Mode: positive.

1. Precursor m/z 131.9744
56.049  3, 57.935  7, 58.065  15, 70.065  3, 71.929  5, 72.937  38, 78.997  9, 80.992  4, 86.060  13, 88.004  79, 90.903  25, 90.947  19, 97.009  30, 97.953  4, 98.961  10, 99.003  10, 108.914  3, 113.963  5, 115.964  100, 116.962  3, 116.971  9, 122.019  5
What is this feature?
Likely inorganic or metal-containing ion. Confidence 0.80. Eluted at 1113 s.

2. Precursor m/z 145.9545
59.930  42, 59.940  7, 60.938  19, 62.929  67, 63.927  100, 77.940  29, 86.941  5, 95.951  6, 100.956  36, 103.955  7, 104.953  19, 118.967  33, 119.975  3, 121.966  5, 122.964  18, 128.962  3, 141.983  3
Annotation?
Likely inorganic or metal-containing ion. Confidence 0.80. Eluted at 1109 s.

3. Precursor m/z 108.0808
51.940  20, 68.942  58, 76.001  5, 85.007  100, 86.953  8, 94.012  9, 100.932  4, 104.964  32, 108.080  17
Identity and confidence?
Composition C7H10N+; not identified further. Some main peaks are unassigned, so the spectrum may be mixed. Eluted at 1109 s.

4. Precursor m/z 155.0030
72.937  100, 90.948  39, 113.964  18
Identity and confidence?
Likely inorganic or metal-containing ion. Confidence 0.80. Eluted at 1113 s.

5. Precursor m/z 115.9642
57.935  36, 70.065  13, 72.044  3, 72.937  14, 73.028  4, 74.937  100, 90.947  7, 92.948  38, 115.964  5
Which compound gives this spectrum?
Probably not a sample metabolite as such: nickel adduct ion, NiC2H4NO+. Confidence 0.86. Eluted at 1110 s.

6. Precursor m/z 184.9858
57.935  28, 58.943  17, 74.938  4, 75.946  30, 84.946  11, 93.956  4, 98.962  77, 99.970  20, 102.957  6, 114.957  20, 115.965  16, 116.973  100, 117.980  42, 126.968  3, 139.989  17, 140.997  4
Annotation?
Likely inorganic or metal-containing ion. Confidence 0.80. Eluted at 1108 s.

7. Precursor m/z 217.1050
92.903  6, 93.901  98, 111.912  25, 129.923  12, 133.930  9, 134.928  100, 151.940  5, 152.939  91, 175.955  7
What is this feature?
Likely inorganic or metal-containing ion. Confidence 0.80. Eluted at 1109 s.

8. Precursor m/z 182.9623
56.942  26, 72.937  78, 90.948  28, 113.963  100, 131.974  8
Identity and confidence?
Likely inorganic or metal-containing ion. Confidence 0.80. Eluted at 1110 s.

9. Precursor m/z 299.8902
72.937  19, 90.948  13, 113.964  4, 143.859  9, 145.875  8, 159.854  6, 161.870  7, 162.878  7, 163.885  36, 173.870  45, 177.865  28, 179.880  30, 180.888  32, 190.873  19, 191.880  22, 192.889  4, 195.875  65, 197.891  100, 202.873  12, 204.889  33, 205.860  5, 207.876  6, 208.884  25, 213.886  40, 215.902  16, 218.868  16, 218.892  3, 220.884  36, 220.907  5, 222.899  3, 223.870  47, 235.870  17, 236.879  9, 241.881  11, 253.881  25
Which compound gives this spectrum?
Likely inorganic or metal-containing ion. Confidence 0.80. Eluted at 1111 s.

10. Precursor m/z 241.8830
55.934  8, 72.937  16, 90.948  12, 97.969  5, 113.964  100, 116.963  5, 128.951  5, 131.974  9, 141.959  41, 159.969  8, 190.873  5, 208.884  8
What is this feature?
Likely inorganic or metal-containing ion. Confidence 0.80. Eluted at 1111 s.

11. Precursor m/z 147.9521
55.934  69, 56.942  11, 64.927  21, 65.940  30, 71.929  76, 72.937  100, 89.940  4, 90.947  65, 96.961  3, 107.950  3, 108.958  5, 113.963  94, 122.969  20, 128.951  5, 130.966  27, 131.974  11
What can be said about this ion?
Likely inorganic or metal-containing ion. Confidence 0.80. Eluted at 1110 s.

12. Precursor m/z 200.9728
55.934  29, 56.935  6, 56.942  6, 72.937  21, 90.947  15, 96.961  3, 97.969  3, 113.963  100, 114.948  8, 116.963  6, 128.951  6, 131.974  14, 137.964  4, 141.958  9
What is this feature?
Likely inorganic or metal-containing ion. Confidence 0.80. Eluted at 1111 s.

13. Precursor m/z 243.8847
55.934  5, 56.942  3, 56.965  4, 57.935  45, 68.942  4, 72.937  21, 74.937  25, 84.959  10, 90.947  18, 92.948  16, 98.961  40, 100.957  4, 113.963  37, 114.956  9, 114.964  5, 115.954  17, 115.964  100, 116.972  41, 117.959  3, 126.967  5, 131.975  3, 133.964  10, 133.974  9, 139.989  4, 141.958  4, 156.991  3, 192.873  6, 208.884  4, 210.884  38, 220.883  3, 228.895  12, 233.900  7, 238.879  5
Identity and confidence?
Likely inorganic or metal-containing ion. Confidence 0.80. Eluted at 1109 s.

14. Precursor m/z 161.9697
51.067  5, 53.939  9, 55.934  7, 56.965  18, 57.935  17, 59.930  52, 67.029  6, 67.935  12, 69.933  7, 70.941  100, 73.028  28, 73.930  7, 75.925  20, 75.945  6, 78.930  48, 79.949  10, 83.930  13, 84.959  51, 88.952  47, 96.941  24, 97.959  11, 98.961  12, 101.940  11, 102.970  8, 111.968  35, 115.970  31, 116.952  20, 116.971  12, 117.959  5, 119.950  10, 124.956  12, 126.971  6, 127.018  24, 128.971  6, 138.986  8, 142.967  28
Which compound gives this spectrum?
Likely inorganic or metal-containing ion. Confidence 0.80. Eluted at 1109 s.

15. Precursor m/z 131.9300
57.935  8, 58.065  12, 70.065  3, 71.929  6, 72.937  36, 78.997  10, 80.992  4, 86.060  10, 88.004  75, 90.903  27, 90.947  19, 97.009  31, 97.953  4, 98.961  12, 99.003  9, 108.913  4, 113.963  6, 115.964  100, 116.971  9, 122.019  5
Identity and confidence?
Likely inorganic or metal-containing ion. Confidence 0.80. Eluted at 1113 s.

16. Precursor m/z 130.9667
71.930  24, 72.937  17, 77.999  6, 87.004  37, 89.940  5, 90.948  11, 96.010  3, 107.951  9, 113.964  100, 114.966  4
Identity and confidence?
Likely inorganic or metal-containing ion. Confidence 0.80. Eluted at 1112 s.

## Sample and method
Sample metadata: method: Orbitrap ID-X, LC-MS/MS; run type: standard
Title: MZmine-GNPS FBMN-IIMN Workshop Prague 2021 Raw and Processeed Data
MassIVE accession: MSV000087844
